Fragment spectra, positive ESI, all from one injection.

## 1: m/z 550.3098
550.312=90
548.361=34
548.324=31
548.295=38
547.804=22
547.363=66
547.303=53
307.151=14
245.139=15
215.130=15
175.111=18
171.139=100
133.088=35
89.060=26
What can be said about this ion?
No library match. No confident formula. Fragments with one fitting formula: 89.060 C4H9O2+. tR 4.8 min.

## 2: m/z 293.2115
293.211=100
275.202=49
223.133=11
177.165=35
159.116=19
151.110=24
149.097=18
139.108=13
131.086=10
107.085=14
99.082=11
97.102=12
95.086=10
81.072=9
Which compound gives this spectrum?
Best ion formula, uncertain: C18H29O3+. tR 4.7 min.

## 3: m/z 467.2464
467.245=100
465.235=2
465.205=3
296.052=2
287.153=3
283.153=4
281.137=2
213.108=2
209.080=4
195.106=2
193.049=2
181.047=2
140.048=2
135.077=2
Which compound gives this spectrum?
The ion is C19H40NaO11+. Another ion of the same compound would help confirm this. tR 2.2 min.

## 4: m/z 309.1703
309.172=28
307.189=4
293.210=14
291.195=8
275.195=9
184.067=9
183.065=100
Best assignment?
Best ion formula, uncertain: C17H25O5+. The call may need more than this one scan. tR 4.5 min.
Annotated peaks: m/z 309.172 C17H25O5+ (precursor) | m/z 183.065 C9H11O4+

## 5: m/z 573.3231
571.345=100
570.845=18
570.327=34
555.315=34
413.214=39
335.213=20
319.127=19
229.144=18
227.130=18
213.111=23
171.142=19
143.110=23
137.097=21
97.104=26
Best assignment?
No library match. No confident formula. Fragments with one fitting formula: 137.097 C9H13O+. tR 4.8 min.

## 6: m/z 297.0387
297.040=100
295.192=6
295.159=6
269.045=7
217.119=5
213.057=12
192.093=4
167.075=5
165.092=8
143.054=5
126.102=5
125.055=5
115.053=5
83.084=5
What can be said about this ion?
Best ion formula, uncertain: C16H9O6+. This scan alone may not settle the call. tR 3.7 min.

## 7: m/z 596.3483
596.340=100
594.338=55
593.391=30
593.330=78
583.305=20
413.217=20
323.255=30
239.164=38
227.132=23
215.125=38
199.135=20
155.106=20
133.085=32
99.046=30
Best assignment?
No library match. No confident formula. Fragments with one fitting formula: 155.106 C9H15O2+. tR 4.9 min.

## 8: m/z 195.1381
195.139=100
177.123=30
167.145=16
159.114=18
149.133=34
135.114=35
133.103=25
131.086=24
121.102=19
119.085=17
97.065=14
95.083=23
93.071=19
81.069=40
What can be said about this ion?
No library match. No confident formula. Mass differences fit CH2O2 to 149.133. Fragments with one fitting formula: 149.133 C11H17+, 121.102 C9H13+, 119.085 C9H11+, 97.065 C6H9O+. tR 4.0 min.

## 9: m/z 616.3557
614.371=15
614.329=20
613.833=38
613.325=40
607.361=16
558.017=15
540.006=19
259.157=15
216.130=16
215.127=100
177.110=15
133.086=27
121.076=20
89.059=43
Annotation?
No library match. No confident formula. Fragments with one fitting formula: 133.086 C6H13O3+, 121.076 C7H9N2+, 89.059 C4H9O2+. tR 4.0 min.

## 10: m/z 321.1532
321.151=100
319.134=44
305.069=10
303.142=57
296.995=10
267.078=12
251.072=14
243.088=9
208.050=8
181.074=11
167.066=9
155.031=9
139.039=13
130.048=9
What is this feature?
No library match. No confident formula. Mass differences fit H2O to 303.142. Fragments with one fitting formula: 139.039 C7H7O3+. tR 1.2 min.

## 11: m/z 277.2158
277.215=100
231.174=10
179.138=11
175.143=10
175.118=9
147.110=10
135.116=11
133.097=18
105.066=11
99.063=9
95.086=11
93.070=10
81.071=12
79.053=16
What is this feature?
The ion is C18H29O2+. tR 5.1 min.

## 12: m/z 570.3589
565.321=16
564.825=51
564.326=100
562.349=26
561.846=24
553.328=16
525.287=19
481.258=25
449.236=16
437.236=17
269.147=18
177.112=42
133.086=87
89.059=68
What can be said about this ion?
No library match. No confident formula. Fragments with one fitting formula: 133.086 C6H13O3+, 89.059 C4H9O2+. tR 3.3 min.

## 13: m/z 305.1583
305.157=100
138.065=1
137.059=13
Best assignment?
Likely Hexaethylene glycol, OCCOCCOCCOCCOCCOCCO or a close isomer (C12H26O7, [M+Na]+). Another ion of the same compound would help confirm this. tR 1.6 min.
Annotated peaks: m/z 305.157 C12H26NaO7+ (precursor) | m/z 137.059 C8H9O2+

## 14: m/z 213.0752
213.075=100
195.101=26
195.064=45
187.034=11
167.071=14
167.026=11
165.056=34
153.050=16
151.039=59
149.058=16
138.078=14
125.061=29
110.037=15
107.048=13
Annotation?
Best ion formula, uncertain: C10H13O5+. tR 0.7 min.

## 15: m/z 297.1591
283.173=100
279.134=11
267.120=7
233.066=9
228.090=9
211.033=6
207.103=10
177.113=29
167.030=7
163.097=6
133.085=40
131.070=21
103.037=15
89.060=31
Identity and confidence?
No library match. No confident formula. Fragments with one fitting formula: 131.070 C6H11O3+, 89.060 C4H9O2+. tR 1.6 min.

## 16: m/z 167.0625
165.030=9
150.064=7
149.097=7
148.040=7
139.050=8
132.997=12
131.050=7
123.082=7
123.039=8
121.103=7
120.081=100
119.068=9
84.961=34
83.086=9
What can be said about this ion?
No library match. No confident formula. Fragments with one fitting formula: 120.081 C8H10N+. tR 0.6 min.

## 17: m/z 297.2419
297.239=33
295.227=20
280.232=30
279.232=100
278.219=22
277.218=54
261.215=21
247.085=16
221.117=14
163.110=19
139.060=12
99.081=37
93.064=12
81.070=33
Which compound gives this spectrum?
The ion is C18H33O3+. tR 5.0 min.

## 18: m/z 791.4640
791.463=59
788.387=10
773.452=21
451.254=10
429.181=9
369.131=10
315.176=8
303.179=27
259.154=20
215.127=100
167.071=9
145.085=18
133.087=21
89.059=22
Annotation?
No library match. No confident formula. Mass differences fit H2O to 773.452. Fragments with one fitting formula: 89.059 C4H9O2+. tR 3.7 min.

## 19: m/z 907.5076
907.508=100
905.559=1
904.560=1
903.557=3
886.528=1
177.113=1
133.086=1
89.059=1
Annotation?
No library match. No confident formula. Fragments with one fitting formula: 133.086 C6H13O3+, 89.059 C4H9O2+. tR 3.0 min.

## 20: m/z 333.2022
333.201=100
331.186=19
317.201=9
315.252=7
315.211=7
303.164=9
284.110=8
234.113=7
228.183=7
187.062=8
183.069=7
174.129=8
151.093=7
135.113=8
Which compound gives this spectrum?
Best ion formula, uncertain: C18H30NaO4+. This scan alone may not settle the call. tR 4.8 min.

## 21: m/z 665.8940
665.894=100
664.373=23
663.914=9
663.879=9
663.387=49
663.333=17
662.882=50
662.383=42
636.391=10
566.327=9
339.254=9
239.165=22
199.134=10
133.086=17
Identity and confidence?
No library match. No confident formula. Fragments with one fitting formula: 133.086 C6H13O3+. tR 4.4 min.

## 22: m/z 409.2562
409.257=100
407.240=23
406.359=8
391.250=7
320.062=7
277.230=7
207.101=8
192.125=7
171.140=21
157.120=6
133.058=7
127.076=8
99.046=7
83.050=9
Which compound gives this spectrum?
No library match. No confident formula. Fragments with one fitting formula: 83.050 C5H7O+. tR 4.8 min.

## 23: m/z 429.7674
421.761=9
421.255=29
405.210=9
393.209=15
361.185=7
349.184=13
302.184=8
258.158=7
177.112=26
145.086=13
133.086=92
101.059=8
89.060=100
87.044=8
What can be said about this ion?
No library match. No confident formula. Fragments with one fitting formula: 145.086 C7H13O3+, 133.086 C6H13O3+, 89.060 C4H9O2+, 87.044 C4H7O2+. tR 3.0 min.

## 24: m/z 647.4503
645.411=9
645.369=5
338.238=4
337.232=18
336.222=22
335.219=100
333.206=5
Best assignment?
Best ion formula, uncertain: C36H64NaO8+. tR 5.1 min.
Annotated peaks: m/z 335.219 C18H32NaO4+ | m/z 333.206 C20H29O4+

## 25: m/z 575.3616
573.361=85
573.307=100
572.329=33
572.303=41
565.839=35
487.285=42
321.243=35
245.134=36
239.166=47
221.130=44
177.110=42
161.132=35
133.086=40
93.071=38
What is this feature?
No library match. No confident formula. Fragments with one fitting formula: 161.132 C12H17+, 133.086 C6H13O3+. tR 4.4 min.

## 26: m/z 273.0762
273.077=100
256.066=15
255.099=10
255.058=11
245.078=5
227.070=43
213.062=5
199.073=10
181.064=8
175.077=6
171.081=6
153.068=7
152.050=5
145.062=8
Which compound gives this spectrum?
The ion is C15H13O5+. tR 3.7 min.

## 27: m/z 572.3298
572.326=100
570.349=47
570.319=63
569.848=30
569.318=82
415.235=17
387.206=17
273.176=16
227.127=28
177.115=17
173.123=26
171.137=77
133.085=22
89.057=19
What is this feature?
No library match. No confident formula. tR 4.8 min.

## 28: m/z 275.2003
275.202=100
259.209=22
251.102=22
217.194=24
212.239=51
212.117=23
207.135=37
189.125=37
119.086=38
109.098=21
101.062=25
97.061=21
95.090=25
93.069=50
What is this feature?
Best ion formula, uncertain: C18H27O2+. tR 4.7 min.

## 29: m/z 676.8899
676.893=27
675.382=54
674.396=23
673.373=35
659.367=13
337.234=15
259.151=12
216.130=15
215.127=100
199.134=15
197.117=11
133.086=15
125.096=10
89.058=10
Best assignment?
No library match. No confident formula. Fragments with one fitting formula: 133.086 C6H13O3+, 125.096 C8H13O+. tR 4.6 min.
